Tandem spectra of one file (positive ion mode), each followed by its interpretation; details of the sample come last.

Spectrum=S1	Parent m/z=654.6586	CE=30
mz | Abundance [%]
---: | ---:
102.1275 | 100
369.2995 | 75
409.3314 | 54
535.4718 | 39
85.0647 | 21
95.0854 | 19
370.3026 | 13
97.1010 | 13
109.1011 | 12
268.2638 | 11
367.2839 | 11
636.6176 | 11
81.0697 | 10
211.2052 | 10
Best ion formula, uncertain: C41H85N2O3+. The selected precursor is its M+1 isotope peak. The spectrum may be mixed. Observed at 17.9 min.

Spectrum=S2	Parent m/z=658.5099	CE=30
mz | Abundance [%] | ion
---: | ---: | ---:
133.0861 | 100 | C6H13O3+
89.0597 | 75 | C4H9O2+
177.1119 | 29 | C8H17O4+
459.2823 | 23 | 
88.1119 | 17 | 
580.1849 | 16 | 
317.8247 | 15 | 
97.0781 | 14 | 
Likely formula C33H68O11 ([M+NH4]+, ion C33H72NO11+). Likely class: Organooxygen compounds. The spectrum may be mixed. Observed at 17.9 min.
Possible structures for C33H68O11 [M+NH4]+ (probability): C13-Alcohol-10-ethoxylate, CCCCCCCCCCCCCOCCOCCOCCOCCOCCOCCOCCOCCOCCOCCO, p=0.23 | CCCCCCCCCCCC(C)OCCOCCOCCOCCOCCOCCOCCOCCOCCOCCO, p=0.20 | CC(C)CCCCCCCCCCOCCOCCOCCOCCOCCOCCOCCOCCOCCOCCO, p=0.05 | other, p=0.52

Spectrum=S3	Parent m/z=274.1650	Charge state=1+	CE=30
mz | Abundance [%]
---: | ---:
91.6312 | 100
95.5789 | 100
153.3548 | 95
Composition C13H24NO5+; not identified further. A better scan would help confirm this. The spectrum may be mixed. Observed at 17.9 min.

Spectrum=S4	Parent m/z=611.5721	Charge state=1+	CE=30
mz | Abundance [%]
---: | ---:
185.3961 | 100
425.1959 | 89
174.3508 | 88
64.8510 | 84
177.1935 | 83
Composition C37H75N2O4+; not identified further. Another ion of the same compound would help confirm this. Much of the strong signal is not assigned to this ion. Observed at 17.9 min.

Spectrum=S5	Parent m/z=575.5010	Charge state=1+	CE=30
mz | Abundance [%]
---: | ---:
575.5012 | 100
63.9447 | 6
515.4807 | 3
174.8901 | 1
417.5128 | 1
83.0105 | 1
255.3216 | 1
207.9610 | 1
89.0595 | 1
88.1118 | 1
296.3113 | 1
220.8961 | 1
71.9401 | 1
Composition C35H68NaO4+; not identified further. Another ion of the same compound would help confirm this. Observed at 17.9 min.

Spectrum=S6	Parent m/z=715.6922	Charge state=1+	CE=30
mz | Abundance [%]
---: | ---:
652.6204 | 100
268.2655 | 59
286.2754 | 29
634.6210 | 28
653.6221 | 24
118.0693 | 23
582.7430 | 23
Best ion formula, uncertain: C43H91N2O5+. A better scan would help confirm this. Observed at 17.9 min.

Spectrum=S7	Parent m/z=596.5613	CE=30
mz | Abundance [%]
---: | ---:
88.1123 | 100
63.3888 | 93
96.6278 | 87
Composition C37H74NO4+; not identified further. A better scan would help confirm this. Much of the strong signal is not assigned to this ion. Observed at 17.9 min.

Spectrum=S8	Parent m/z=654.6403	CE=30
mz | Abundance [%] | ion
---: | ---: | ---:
102.1276 | 100 | 
369.3000 | 34 | 
409.3320 | 30 | 
654.6375 | 28 | C41H84NO4+ precursor
535.4759 | 22 | 
95.0857 | 11 | C7H11+
367.2852 | 11 | 
269.2675 | 10 | 
268.2641 | 9 | 
85.0648 | 9 | C5H9O+
381.3022 | 8 | 
109.1012 | 7 | C8H13+
536.4795 | 7 | 
71.0853 | 6 | C5H11+
Best ion formula, uncertain: C41H84NO4+. A better scan would help confirm this. The spectrum may be mixed. Observed at 17.9 min.

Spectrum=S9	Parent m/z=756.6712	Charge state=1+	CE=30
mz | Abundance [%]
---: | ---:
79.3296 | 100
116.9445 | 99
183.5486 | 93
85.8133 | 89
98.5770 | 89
Best ion formula, uncertain: C45H90NO7+. A better scan would help confirm this. Much of the strong signal is not assigned to this ion. Observed at 17.9 min.

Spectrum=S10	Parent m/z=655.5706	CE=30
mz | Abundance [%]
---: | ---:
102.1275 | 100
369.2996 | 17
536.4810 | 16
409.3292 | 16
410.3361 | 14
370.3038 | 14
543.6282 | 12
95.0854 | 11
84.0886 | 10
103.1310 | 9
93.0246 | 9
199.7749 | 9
Best ion formula, uncertain: C39H76NO6+. The selected precursor is its M+1 isotope peak. The spectrum may be mixed. Observed at 17.9 min.

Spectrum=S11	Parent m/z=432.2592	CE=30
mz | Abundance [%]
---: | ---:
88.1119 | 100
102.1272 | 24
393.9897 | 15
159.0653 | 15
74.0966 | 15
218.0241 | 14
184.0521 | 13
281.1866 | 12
Low-mass fragments fit 159.0653 C7H11O4+, 102.1272 C6H16N+, 88.1119 C5H14N+, 74.0966 C4H12N+. No confident formula. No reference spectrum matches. The spectrum may be mixed. Observed at 17.9 min.

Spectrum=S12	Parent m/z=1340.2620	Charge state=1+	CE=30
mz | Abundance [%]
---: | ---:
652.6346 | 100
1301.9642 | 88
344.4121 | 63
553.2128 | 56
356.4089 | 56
Best ion formula, uncertain: C82H167N2O10+. Another ion of the same compound would help confirm this. Much of the strong signal is not assigned to this ion. Observed at 17.9 min.

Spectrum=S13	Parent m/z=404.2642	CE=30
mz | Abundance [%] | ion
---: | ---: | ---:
88.1117 | 100 | C5H14N+
234.1949 | 20 | 
400.3430 | 20 | 
87.1019 | 16 | 
Best ion formula, uncertain: C20H38NO7+. Another ion of the same compound would help confirm this. Observed at 17.9 min.

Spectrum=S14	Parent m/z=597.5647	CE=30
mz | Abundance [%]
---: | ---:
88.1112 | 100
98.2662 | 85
Composition C37H74NO4+; not identified further. The selected precursor is its M+1 isotope peak. Observed at 17.9 min.

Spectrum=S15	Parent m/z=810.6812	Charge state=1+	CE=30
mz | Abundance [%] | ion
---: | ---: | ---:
250.2528 | 100 | C17H32N+
630.6179 | 21 | C42H80NO2+
238.2528 | 17 | C16H32N+
632.6339 | 8 | C42H82NO2+
268.2629 | 8 | C17H34NO+
164.0083 | 5 | 
648.6293 | 4 | C42H82NO3+
618.6196 | 4 | 
398.4008 | 4 | 
251.2583 | 3 | 
120.9658 | 3 | 
669.5778 | 3 | 
95.0853 | 2 | 
647.5975 | 2 | 
Tentatively the lipid HexCer 42:2;O2 (C48H91NO8, [M+H]+). Observed at 17.9 min.

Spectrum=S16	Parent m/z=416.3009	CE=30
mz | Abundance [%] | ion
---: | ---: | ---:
88.1120 | 100 | C5H14N+
204.8938 | 21 | 
341.3278 | 21 | 
65.0591 | 18 | 
114.9942 | 18 | 
Best ion formula, uncertain: C22H42NO6+. A better scan would help confirm this. The spectrum may be mixed. Observed at 17.9 min.

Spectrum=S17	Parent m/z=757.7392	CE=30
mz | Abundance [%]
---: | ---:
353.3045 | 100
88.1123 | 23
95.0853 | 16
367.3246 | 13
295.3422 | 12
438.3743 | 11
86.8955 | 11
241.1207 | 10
Formula candidates: C46H97N2O5+ (53% of fragment height). If C46H97N2O5+: fragment formulas: 353.3045 C22H41O3+, 95.0853 C7H11+, 88.1123 C5H14N+. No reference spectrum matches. The spectrum may be mixed. Observed at 17.9 min.

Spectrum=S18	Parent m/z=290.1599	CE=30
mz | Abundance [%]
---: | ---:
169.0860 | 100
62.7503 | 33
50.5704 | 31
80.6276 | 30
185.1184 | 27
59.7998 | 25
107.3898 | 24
Composition C13H24NO6+; not identified further. A better scan would help confirm this. The spectrum may be mixed. Observed at 17.9 min.

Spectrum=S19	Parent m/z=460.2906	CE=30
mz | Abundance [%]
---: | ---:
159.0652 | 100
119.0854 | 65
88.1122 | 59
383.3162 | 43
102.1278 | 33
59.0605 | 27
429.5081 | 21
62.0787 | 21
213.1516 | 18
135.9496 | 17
Formula candidates: C23H42NO8+ (52% of fragment height). If C23H42NO8+: peaks explained: 159.0652 C7H11O4+, 119.0854 C9H11+. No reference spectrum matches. The spectrum may be mixed. Observed at 18.0 min.

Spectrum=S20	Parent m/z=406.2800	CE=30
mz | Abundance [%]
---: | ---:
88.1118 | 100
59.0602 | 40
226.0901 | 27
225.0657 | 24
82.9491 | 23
Best ion formula, uncertain: C20H40NO7+. Another ion of the same compound would help confirm this. The spectrum may be mixed. Observed at 18.0 min.

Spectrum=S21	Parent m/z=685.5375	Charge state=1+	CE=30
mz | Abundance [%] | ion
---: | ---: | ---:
583.4689 | 100 | C36H64NaO4+
176.8692 | 92 | 
Best ion formula, uncertain: C41H74NaO6+. Another ion of the same compound would help confirm this. Observed at 18.0 min.

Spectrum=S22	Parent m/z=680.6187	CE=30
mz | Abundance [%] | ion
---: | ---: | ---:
409.3314 | 100 | C25H45O4+
395.3149 | 98 | C24H43O4+
561.4868 | 79 | 
85.0647 | 36 | C5H9O+
88.1118 | 31 | 
423.3454 | 24 | C26H47O4+
381.3002 | 18 | C23H41O4+
135.1173 | 18 | C10H15+
95.0854 | 16 | C7H11+
81.0698 | 14 | C6H9+
237.2208 | 14 | C16H29O+
551.3277 | 13 | 
121.1014 | 13 | C9H13+
109.1007 | 12 | C8H13+
Best ion formula, uncertain: C42H82NO5+. The spectrum may be mixed. Observed at 18.0 min.

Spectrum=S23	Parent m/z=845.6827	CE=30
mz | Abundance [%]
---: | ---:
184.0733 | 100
Lipid PC 40:1 (C48H94NO8P, [M+H]+); chains and positions are not fixed. The selected precursor is its M+1 isotope peak. The spectrum may be mixed. Observed at 18.0 min.

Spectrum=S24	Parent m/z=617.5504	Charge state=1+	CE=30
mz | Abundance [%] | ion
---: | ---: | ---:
617.5522 | 100 | C40H73O4+ precursor
83.0854 | 38 | C6H11+
81.0697 | 33 | C6H9+
95.0853 | 31 | C7H11+
69.0699 | 27 | C5H9+
109.1014 | 26 | C8H13+
121.1013 | 21 | C9H13+
265.2526 | 18 | C18H33O+
67.0538 | 17 | C5H7+
102.1274 | 15 | 
250.9818 | 15 | 
97.1006 | 14 | C7H13+
321.3067 | 14 | 
540.1700 | 13 | 
Likely formula C40H74O5 ([M+H-H2O]+, ion C40H73O4+). Observed at 18.0 min.
Possible structures (probability): bis[(Z)-octadec-9-enyl] (Z)-but-2-enedioate, CCCCCCCCC=CCCCCCCCCOC(=O)C=CC(=O)OCCCCCCCCC=CCCCCCCCC as [M+H]+, p=0.13 | bis[(Z)-octadec-9-enyl] 2-hydroxybutanedioate, CCCCCCCCC=CCCCCCCCCOC(=O)CC(O)C(=O)OCCCCCCCCC=CCCCCCCCC as [M+H-H2O]+, p=0.04 | other, p=0.83

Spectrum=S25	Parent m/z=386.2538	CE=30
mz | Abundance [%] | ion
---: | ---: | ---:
88.1121 | 100 | C5H14N+
102.1278 | 24 | C6H16N+
204.4173 | 20 | 
97.0650 | 19 | C6H9O+
57.5631 | 18 | 
136.6063 | 18 | 
121.4618 | 17 | 
360.5172 | 17 | 
82.1461 | 17 | 
128.7356 | 17 | 
76.1891 | 15 | 
Best ion formula, uncertain: C20H36NO6+. A better scan would help confirm this. The spectrum may be mixed. Observed at 18.0 min.

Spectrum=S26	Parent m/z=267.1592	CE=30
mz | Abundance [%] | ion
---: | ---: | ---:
123.0807 | 100 | C8H11O+
62.0149 | 75 | 
197.8878 | 73 | 
84.9656 | 71 | 
Best ion formula, uncertain: C15H23O4+. Observed at 18.0 min.

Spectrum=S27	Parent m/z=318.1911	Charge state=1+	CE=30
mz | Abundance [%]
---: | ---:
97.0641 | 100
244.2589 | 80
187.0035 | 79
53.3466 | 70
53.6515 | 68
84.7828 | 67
Composition C15H28NO6+; not identified further. A better scan would help confirm this. Much of the strong signal is not assigned to this ion. Observed at 18.0 min.

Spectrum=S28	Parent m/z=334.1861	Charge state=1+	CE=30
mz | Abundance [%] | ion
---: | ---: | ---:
97.0645 | 100 | C6H9O+
113.0595 | 57 | C6H9O2+
123.0802 | 51 | C8H11O+
183.8307 | 48 | 
51.0198 | 45 | 
59.9561 | 43 | 
Best ion formula, uncertain: C15H28NO7+. A better scan would help confirm this. Observed at 18.0 min.

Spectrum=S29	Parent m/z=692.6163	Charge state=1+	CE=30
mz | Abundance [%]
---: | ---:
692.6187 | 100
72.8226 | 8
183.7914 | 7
Composition C41H83NNaO5+; not identified further. Another ion of the same compound would help confirm this. Observed at 18.0 min.

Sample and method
Sample origin: Caenorhabditis elegans
MS platform: Thermo Orbitrap ID-X Tribrid
Time: day 1 adult
Medium: NGM plates with OP50, 51 mM NaCl
Material: whole worms (day 1 adults)
Method: positive mode lipidomics, C18
Genotype: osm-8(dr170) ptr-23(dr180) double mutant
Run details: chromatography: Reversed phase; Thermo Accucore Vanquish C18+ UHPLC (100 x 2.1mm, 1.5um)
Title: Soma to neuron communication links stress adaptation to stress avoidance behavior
